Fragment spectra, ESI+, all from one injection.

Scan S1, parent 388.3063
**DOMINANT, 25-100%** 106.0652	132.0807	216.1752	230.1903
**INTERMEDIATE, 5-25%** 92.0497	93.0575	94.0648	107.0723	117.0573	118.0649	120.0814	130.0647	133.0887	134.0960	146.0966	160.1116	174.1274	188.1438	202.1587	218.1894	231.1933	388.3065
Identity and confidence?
By mass alone: 118.0649 C8H8N+, 106.0652 C7H8N+, 92.0497 C6H6N+. Tentative formulas, best first: C21H42NO5+ (77% of fragment height). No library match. Observed at 520 s.

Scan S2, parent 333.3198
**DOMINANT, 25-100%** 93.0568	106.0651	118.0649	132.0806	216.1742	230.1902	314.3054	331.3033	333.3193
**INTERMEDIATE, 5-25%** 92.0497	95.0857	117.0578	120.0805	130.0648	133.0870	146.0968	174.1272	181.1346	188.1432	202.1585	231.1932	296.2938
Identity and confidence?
Best ion formula, uncertain: C19H42NO3+. What was isolated is the M+1 isotope of that ion. Observed at 522 s.

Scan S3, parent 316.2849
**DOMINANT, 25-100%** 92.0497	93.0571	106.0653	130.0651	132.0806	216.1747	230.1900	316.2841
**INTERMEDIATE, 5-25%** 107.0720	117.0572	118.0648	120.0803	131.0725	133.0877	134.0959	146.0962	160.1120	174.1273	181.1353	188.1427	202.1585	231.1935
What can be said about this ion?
By mass alone: 106.0653 C7H8N+, 92.0497 C6H6N+. No confident formula. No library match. Observed at 522 s.

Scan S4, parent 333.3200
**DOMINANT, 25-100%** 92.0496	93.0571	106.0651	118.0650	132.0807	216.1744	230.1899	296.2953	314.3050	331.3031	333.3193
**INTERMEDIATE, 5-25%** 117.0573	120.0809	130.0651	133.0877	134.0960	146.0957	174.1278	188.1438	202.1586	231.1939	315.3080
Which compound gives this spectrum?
Best ion formula, uncertain: C19H42NO3+. What was isolated is the M+1 isotope of that ion. Observed at 523 s.

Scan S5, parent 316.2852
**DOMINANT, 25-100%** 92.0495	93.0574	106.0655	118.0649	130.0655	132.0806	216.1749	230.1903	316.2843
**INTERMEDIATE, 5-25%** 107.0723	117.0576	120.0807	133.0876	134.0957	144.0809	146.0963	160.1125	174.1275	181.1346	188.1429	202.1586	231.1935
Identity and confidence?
By mass alone: 106.0655 C7H8N+, 92.0495 C6H6N+. No confident formula. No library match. Observed at 524 s.

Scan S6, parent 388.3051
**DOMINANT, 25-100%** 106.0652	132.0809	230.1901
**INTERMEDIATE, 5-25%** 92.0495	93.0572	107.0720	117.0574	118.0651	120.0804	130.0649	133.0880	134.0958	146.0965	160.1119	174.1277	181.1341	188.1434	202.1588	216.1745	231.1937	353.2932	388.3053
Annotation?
By mass alone: 118.0651 C8H8N+, 106.0652 C7H8N+, 92.0495 C6H6N+. Tentative formulas, best first: C21H42NO5+ (79% of fragment height). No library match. Observed at 524 s.

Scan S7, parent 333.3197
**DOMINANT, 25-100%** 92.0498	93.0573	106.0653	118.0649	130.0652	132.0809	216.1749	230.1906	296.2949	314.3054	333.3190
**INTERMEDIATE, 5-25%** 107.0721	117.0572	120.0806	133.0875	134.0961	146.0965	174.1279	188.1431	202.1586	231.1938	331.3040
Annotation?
By mass alone: 118.0649 C8H8N+, 106.0653 C7H8N+, 92.0498 C6H6N+. No confident formula. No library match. Observed at 525 s.

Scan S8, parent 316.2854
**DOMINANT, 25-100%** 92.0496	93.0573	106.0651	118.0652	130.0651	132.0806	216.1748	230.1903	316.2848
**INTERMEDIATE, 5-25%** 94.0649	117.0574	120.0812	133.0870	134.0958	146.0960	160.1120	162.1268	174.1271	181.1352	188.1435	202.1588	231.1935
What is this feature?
By mass alone: 106.0651 C7H8N+, 94.0649 C6H8N+, 92.0496 C6H6N+. No confident formula. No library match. Observed at 525 s.

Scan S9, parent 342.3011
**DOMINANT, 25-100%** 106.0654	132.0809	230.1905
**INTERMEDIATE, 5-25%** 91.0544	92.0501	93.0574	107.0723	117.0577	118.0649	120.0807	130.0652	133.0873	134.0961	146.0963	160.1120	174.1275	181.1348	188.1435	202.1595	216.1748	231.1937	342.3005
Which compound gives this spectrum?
By mass alone: 118.0649 C8H8N+, 106.0654 C7H8N+, 92.0501 C6H6N+. Tentative formulas, best first: C20H40NO3+ (75% of fragment height). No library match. Observed at 525 s.

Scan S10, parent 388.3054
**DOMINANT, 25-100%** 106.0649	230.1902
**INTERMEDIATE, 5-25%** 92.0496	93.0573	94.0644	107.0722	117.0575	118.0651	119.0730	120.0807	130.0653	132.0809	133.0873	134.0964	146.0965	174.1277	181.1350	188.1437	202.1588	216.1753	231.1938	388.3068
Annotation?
By mass alone: 118.0651 C8H8N+, 106.0649 C7H8N+, 92.0496 C6H6N+. No confident formula. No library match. Observed at 526 s.

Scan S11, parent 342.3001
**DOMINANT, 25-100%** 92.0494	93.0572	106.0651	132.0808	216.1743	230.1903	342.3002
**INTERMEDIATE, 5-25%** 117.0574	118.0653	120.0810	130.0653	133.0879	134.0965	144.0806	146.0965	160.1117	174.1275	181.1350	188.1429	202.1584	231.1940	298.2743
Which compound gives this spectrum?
By mass alone: 118.0653 C8H8N+, 106.0651 C7H8N+, 92.0494 C6H6N+. Tentative formulas, best first: C20H40NO3+ (75% of fragment height). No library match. Observed at 527 s.

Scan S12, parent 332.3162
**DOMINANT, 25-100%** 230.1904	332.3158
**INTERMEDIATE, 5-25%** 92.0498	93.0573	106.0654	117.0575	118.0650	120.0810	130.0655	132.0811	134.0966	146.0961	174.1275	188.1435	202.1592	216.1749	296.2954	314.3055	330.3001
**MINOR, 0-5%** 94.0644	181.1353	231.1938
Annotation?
Neutral losses: H2O to 314.3055, 2 H2O to 296.2954. Best ion formula, uncertain: C19H42NO3+. A better scan would help confirm this. Observed at 528 s.

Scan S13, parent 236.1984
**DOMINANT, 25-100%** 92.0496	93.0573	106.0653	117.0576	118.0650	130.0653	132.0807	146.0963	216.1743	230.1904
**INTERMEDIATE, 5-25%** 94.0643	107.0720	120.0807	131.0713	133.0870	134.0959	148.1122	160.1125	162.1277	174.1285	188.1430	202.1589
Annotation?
No confident formula. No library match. Observed at 529 s.

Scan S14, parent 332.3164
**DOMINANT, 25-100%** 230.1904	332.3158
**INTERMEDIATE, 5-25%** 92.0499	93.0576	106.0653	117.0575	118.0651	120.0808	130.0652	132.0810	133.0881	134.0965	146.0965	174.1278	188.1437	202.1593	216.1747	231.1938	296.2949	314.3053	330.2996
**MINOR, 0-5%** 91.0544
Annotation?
Neutral losses: H2O to 314.3053, 2 H2O to 296.2949. Best ion formula, uncertain: C19H42NO3+. A better scan would help confirm this. Observed at 530 s.

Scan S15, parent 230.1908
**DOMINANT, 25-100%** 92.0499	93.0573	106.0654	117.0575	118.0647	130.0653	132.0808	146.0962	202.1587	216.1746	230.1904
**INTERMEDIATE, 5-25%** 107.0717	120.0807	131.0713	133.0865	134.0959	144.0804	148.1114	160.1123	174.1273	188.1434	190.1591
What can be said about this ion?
Fragments: 106.0654 C7H8N+, 92.0499 C6H6N+. C16H24N+; most likely C16H23N as [M+H]+. No structure assigned. Observed at 530 s.

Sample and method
Organism: Xestospongia (sponge)
This injection: setting: Solomon Islands; material: frozen sponge tissue; extract: dichloromethane-methanol (1:1); method: C18 reversed phase, positive ESI, Bruker ImpactII Qq-TOF
Dataset: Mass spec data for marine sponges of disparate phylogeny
